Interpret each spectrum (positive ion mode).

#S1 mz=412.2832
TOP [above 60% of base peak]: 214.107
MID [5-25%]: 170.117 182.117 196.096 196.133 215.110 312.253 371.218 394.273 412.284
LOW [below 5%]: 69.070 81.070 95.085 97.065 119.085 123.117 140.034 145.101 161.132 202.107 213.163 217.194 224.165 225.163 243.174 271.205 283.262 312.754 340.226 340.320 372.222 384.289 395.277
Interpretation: Ion formula C26H38NO3+; adduct and structure open. Much of the strong signal is not assigned to this ion. Elutes at 7.2 min.

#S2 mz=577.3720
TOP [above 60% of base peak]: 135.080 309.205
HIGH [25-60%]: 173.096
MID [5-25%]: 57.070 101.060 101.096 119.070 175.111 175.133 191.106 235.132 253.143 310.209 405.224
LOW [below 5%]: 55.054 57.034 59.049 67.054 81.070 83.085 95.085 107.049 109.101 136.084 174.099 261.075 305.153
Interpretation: C33H53O8+; most likely C33H52O8 as [M+H]+. No structure assigned. Elutes at 7.1 min.
Annotated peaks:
  m/z 309.205 C18H29O4+
  m/z 253.143 C14H21O4+
  m/z 235.132 C14H19O3+
  m/z 191.106 C12H15O2+
  m/z 175.133 C9H19O3+
  m/z 175.111 C12H15O+
  m/z 173.096 C12H13O+
  m/z 135.080 C9H11O+
  m/z 119.070 C5H11O3+
  m/z 101.096 C6H13O+
  m/z 101.060 C5H9O2+
  m/z 57.070 C4H9+
  m/z 55.054 C4H7+
Possible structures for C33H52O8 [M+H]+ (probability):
  CCCCOCCOCC(O)COc1ccc(C(C)(C)c2ccc(OCC(O)COCCOCCCC)cc2)cc1 (in silico), p=0.17
  not listed, p=0.83

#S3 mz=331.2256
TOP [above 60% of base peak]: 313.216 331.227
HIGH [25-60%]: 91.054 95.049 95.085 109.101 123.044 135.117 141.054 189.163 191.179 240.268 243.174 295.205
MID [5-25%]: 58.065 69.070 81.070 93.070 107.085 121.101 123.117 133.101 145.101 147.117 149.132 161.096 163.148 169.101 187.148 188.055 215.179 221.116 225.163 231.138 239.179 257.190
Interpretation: C21H31O3+; most likely C21H30O3 as [M+H]+. No structure assigned. Likely class: Prenol lipids. Elutes at 7.2 min.
Annotated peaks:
  m/z 331.227 C21H31O3+ precursor
  m/z 313.216 C21H29O2+
  m/z 295.205 C21H27O+
  m/z 257.190 C18H25O+
  m/z 243.174 C17H23O+
  m/z 239.179 C18H23+
  m/z 231.138 C15H19O2+
  m/z 225.163 C17H21+
  m/z 221.116 C13H17O3+
  m/z 215.179 C16H23+
  m/z 191.179 C14H23+
  m/z 189.163 C14H21+
  m/z 187.148 C14H19+
  m/z 169.101 C13H13+
  m/z 163.148 C12H19+
  m/z 161.096 C11H13O+
  m/z 149.132 C11H17+
  m/z 147.117 C11H15+
  m/z 145.101 C11H13+
  m/z 141.054 C7H9O3+
  m/z 135.117 C10H15+
  m/z 133.101 C10H13+
  m/z 123.117 C9H15+
  m/z 123.044 C7H7O2+
  m/z 121.101 C9H13+
  m/z 109.101 C8H13+
  m/z 107.085 C8H11+
  m/z 95.085 C7H11+
  m/z 95.049 C6H7O+
  m/z 93.070 C7H9+
  m/z 91.054 C7H7+
  m/z 81.070 C6H9+
  m/z 69.070 C5H9+

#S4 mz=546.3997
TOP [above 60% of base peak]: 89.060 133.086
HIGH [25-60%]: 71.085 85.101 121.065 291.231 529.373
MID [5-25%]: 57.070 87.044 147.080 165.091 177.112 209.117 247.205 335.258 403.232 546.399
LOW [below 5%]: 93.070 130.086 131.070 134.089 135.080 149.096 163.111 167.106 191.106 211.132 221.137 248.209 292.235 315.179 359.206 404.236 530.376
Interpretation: [M+NH4]+ of C29H52O8; a weak lead is CCCCCCCCCc1ccc(OCCOCCOCCOCCOCCOCCOCCO)cc1 or something close to it. Likely class: Benzene and substituted derivatives. Elutes at 7.1 min.
Annotated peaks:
  m/z 546.399 C29H56NO8+ precursor
  m/z 529.373 C29H53O8+
  m/z 403.232 C20H35O8+
  m/z 291.231 C19H31O2+
  m/z 247.205 C17H27O+
  m/z 209.117 C12H17O3+
  m/z 165.091 C10H13O2+
  m/z 149.096 C10H13O+
  m/z 147.080 C10H11O+
  m/z 121.065 C8H9O+
  m/z 87.044 C4H7O2+
  m/z 85.101 C6H13+
  m/z 71.085 C5H11+
  m/z 57.070 C4H9+
Possible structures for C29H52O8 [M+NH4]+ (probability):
  CCCCCCCCCc1ccc(OCCOCCOCCOCCOCCOCCOCCO)cc1, p=0.22
  CCCCCCC(C)(C)c1ccc(OCCOCCOCCOCCOCCOCCOCCO)cc1, p=0.18
  not listed, p=0.60

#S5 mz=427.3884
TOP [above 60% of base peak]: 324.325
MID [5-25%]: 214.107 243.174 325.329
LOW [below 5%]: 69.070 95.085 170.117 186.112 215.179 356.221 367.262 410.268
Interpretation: C25H51N2O3+; most likely C25H50N2O3 as [M+H]+. No structure assigned. Likely class: Carboxylic acids and derivatives. Elutes at 7.1 min.
Annotated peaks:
  m/z 324.325 C21H42NO+
Possible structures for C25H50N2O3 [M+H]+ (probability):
  carboxymethyl-dimethyl-[3-(octadecanoylamino)propyl]azanium, CCCCCCCCCCCCCCCCCC(=O)NCCC[N+](C)(C)CC(=O)[O-], p=0.48
  not listed, p=0.52

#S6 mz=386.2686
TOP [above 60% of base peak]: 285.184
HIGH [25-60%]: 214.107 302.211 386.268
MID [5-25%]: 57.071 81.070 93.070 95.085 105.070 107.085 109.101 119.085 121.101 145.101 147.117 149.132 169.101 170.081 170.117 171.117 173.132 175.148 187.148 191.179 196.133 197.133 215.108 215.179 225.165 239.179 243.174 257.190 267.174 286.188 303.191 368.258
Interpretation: Best ion formula, uncertain: C24H36NO3+. Elutes at 7.2 min.
Annotated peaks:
  m/z 386.268 C24H36NO3+ precursor
  m/z 368.258 C24H34NO2+
  m/z 302.211 C19H28NO2+
  m/z 285.184 C19H25O2+
  m/z 267.174 C19H23O+
  m/z 257.190 C18H25O+
  m/z 243.174 C17H23O+
  m/z 239.179 C18H23+
  m/z 215.179 C16H23+
  m/z 197.133 C15H17+
  m/z 196.133 C11H18NO2+
  m/z 191.179 C14H23+
  m/z 187.148 C14H19+
  m/z 175.148 C13H19+
  m/z 173.132 C13H17+
  m/z 171.117 C13H15+
  m/z 170.117 C9H16NO2+
  m/z 170.081 C8H12NO3+
  m/z 169.101 C13H13+
  m/z 149.132 C11H17+
  m/z 147.117 C11H15+
  m/z 145.101 C11H13+
  m/z 121.101 C9H13+
  m/z 119.085 C9H11+
  m/z 109.101 C8H13+
  m/z 107.085 C8H11+
  m/z 105.070 C8H9+
  m/z 95.085 C7H11+
  m/z 93.070 C7H9+
  m/z 81.070 C6H9+
  m/z 57.071 C4H9+

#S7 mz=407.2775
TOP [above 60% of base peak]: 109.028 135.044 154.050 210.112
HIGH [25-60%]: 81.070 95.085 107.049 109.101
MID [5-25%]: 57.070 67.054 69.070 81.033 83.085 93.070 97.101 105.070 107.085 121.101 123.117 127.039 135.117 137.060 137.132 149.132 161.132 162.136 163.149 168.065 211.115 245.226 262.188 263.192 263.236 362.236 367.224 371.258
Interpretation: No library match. No formula scored well. Low-mass fragments fit 168.065 C8H10NO3+, 161.132 C12H17+, 154.050 C7H8NO3+, 149.132 C11H17+, 137.132 C10H17+, 137.060 C8H9O2+, 135.117 C10H15+, 127.039 C6H7O3+, 123.117 C9H15+, 121.101 C9H13+, 109.101 C8H13+, 109.028 C6H5O2+, 107.085 C8H11+, 107.049 C7H7O+, 105.070 C8H9+, 97.101 C7H13+, 95.085 C7H11+, 93.070 C7H9+, 83.085 C6H11+, 81.070 C6H9+, 81.033 C5H5O+, 69.070 C5H9+, 67.054 C5H7+, 57.070 C4H9+. Elutes at 7.2 min.

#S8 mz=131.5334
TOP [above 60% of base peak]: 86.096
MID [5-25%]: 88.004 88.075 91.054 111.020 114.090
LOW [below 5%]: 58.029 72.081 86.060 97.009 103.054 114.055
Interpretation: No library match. No formula scored well. Elutes at 7.2 min.

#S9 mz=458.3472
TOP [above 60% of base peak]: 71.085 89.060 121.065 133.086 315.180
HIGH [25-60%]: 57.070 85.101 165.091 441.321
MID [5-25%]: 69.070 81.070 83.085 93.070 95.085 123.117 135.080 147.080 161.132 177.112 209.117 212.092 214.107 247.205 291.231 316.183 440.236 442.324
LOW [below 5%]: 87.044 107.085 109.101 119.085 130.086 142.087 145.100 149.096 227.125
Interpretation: [M+NH4]+ of C25H44O6; a weak lead is CCCCCCCCCc1ccc(OCCOCCOCCOCCOCCO)cc1 or something close to it. Likely class: Benzene and substituted derivatives. Elutes at 7.1 min.
Annotated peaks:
  m/z 441.321 C25H45O6+
  m/z 315.180 C16H27O6+
  m/z 247.205 C17H27O+
  m/z 214.107 C10H16NO4+
  m/z 212.092 C10H14NO4+
  m/z 209.117 C12H17O3+
  m/z 165.091 C10H13O2+
  m/z 161.132 C12H17+
  m/z 149.096 C10H13O+
  m/z 147.080 C10H11O+
  m/z 145.100 C11H13+
  m/z 135.080 C9H11O+
  m/z 123.117 C9H15+
  m/z 121.065 C8H9O+
  m/z 119.085 C9H11+
  m/z 109.101 C8H13+
  m/z 107.085 C8H11+
  m/z 95.085 C7H11+
  m/z 93.070 C7H9+
  m/z 87.044 C4H7O2+
  m/z 85.101 C6H13+
  m/z 83.085 C6H11+
  m/z 81.070 C6H9+
  m/z 71.085 C5H11+
  m/z 69.070 C5H9+
  m/z 57.070 C4H9+
Possible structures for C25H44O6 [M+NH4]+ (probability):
  CCCCCCC(C)(C)c1ccc(OCCOCCOCCOCCOCCO)cc1, p=0.28
  CCCCCCCCCc1ccc(OCCOCCOCCOCCOCCO)cc1, p=0.14
  not listed, p=0.58

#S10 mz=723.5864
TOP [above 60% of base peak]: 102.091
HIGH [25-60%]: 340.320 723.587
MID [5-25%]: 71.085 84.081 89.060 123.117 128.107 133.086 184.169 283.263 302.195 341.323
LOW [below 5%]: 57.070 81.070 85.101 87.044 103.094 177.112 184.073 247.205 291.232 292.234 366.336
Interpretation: Best ion formula, uncertain: C42H79N2O7+. This scan alone may not settle the call. Elutes at 7.1 min.
Annotated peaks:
  m/z 723.587 C42H79N2O7+ precursor
  m/z 340.320 C21H42NO2+
  m/z 302.195 C15H28NO5+
  m/z 283.263 C18H35O2+
  m/z 184.169 C11H22NO+
  m/z 128.107 C7H14NO+
  m/z 123.117 C9H15+
  m/z 102.091 C5H12NO+
  m/z 84.081 C5H10N+
  m/z 81.070 C6H9+
  m/z 71.085 C5H11+
Possible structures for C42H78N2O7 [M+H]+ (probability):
  CCCCCCCCCCCCCCCC(=O)OCCN1C(C)(C)CC(OC(=O)CCC(=O)OC2CC(C)(C)N(CCO)C(C)(C)C2)CC1(C)C (in silico), p=0.12
  not listed, p=0.88

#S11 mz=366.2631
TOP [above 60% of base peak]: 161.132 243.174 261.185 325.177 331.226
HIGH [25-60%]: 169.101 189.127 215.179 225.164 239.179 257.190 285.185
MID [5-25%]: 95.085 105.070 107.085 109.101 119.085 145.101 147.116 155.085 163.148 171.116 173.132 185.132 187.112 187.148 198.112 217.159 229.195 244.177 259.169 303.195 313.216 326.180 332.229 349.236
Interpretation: Best ion formula, uncertain: C21H36NO4+. Another ion of the same compound would help confirm this. Elutes at 7.2 min.
Annotated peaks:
  m/z 349.236 C21H33O4+
  m/z 331.226 C21H31O3+
  m/z 313.216 C21H29O2+
  m/z 303.195 C19H27O3+
  m/z 285.185 C19H25O2+
  m/z 261.185 C17H25O2+
  m/z 257.190 C18H25O+
  m/z 239.179 C18H23+
  m/z 229.195 C17H25+
  m/z 217.159 C15H21O+
  m/z 215.179 C16H23+
  m/z 198.112 C10H16NO3+
  m/z 189.127 C13H17O+
  m/z 187.148 C14H19+
  m/z 187.112 C13H15O+
  m/z 185.132 C14H17+
  m/z 173.132 C13H17+
  m/z 171.116 C13H15+
  m/z 169.101 C13H13+
  m/z 163.148 C12H19+
  m/z 161.132 C12H17+
  m/z 155.085 C12H11+
  m/z 147.116 C11H15+
  m/z 145.101 C11H13+
  m/z 119.085 C9H11+
  m/z 109.101 C8H13+
  m/z 107.085 C8H11+
  m/z 105.070 C8H9+
  m/z 95.085 C7H11+

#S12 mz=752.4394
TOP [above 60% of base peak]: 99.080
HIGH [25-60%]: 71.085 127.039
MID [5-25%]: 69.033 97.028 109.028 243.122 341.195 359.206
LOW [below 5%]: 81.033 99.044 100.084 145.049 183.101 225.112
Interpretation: Best ion formula, uncertain: C36H66NO15+. Elutes at 7.1 min.
Annotated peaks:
  m/z 359.206 C18H31O7+
  m/z 341.195 C18H29O6+
  m/z 243.122 C12H19O5+
  m/z 183.101 C10H15O3+
  m/z 127.039 C6H7O3+
  m/z 109.028 C6H5O2+
  m/z 99.080 C6H11O+
  m/z 97.028 C5H5O2+
  m/z 81.033 C5H5O+
  m/z 71.085 C5H11+
  m/z 69.033 C4H5O+

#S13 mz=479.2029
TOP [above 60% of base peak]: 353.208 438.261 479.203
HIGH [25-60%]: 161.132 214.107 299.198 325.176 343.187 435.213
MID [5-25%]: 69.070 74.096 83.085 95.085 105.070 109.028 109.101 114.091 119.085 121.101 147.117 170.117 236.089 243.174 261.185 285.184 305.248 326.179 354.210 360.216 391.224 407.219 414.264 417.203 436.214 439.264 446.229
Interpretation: C26H32NaO7+; most likely C26H32O7 as [M+Na]+. No structure assigned. Elutes at 7.1 min.
Annotated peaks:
  m/z 479.203 C26H32NaO7+ precursor
  m/z 435.213 C25H32NaO5+
  m/z 417.203 C25H30NaO4+
  m/z 407.219 C24H32NaO4+
  m/z 391.224 C24H32NaO3+
  m/z 343.187 C19H28NaO4+
  m/z 325.176 C19H26NaO3+
  m/z 299.198 C18H28NaO2+
  m/z 285.184 C19H25O2+
  m/z 261.185 C17H25O2+
  m/z 243.174 C17H23O+
  m/z 161.132 C12H17+
  m/z 147.117 C11H15+
  m/z 121.101 C9H13+
  m/z 119.085 C9H11+
  m/z 109.101 C8H13+
  m/z 109.028 C6H5O2+
  m/z 105.070 C8H9+
  m/z 95.085 C7H11+
  m/z 83.085 C6H11+
  m/z 69.070 C5H9+

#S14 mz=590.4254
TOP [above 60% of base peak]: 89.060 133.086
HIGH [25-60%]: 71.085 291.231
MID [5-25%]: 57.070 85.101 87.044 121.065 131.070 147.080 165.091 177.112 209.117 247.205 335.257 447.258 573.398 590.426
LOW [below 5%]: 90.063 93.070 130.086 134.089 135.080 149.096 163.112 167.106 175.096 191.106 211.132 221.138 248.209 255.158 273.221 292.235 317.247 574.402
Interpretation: [M+NH4]+ of C31H56O9; a weak lead is CCCCCCCCCc1ccc(OCCOCCOCCOCCOCCOCCOCCOCCO)cc1 or something close to it. Likely class: Phenol ethers. Elutes at 7.1 min.
Annotated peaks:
  m/z 590.426 C31H60NO9+ precursor
  m/z 573.398 C31H57O9+
  m/z 447.258 C22H39O9+
  m/z 291.231 C19H31O2+
  m/z 247.205 C17H27O+
  m/z 209.117 C12H17O3+
  m/z 165.091 C10H13O2+
  m/z 147.080 C10H11O+
  m/z 131.070 C6H11O3+
  m/z 121.065 C8H9O+
  m/z 87.044 C4H7O2+
  m/z 85.101 C6H13+
  m/z 71.085 C5H11+
  m/z 57.070 C4H9+
Possible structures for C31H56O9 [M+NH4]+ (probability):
  CCCCCCCCCc1ccc(OCCOCCOCCOCCOCCOCCOCCOCCO)cc1, p=0.30
  CCCCCCC(C)(C)c1ccc(OCCOCCOCCOCCOCCOCCOCCOCCO)cc1, p=0.20
  not listed, p=0.50

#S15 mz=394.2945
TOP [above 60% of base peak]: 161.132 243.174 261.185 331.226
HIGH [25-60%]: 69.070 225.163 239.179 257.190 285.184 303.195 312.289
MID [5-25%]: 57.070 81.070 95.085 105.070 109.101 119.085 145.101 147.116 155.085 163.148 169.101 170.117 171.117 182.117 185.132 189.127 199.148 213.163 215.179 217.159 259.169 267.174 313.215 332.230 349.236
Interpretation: Ion formula C23H40NO4+; adduct and structure open. This scan alone may not settle the call. Elutes at 7.2 min.
Annotated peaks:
  m/z 349.236 C21H33O4+
  m/z 331.226 C21H31O3+
  m/z 313.215 C21H29O2+
  m/z 312.289 C19H38NO2+
  m/z 261.185 C17H25O2+
  m/z 217.159 C15H21O+
  m/z 215.179 C16H23+
  m/z 213.163 C16H21+
  m/z 199.148 C15H19+
  m/z 189.127 C13H17O+
  m/z 185.132 C14H17+
  m/z 182.117 C10H16NO2+
  m/z 171.117 C13H15+
  m/z 170.117 C9H16NO2+
  m/z 169.101 C13H13+
  m/z 163.148 C12H19+
  m/z 161.132 C12H17+
  m/z 155.085 C12H11+
  m/z 147.116 C11H15+
  m/z 145.101 C11H13+
  m/z 119.085 C9H11+
  m/z 109.101 C8H13+
  m/z 105.070 C8H9+
  m/z 95.085 C7H11+
  m/z 81.070 C6H9+
  m/z 69.070 C5H9+
  m/z 57.070 C4H9+

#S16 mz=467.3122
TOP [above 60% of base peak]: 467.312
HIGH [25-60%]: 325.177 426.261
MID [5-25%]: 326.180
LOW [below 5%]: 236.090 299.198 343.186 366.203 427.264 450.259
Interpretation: Best ion formula, uncertain: C28H44NaO4+. Elutes at 7.2 min.
Annotated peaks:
  m/z 467.312 C28H44NaO4+ precursor
  m/z 325.177 C19H26NaO3+

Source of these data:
Sample origin: Alternaria
Acquired on: Q Exactive
Method: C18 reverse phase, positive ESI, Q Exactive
Time: 3 weeks
Material: fungal culture extract
Extract: ethyl acetate
Data set: Chemical and Genetic Fungal Diversity
Accession: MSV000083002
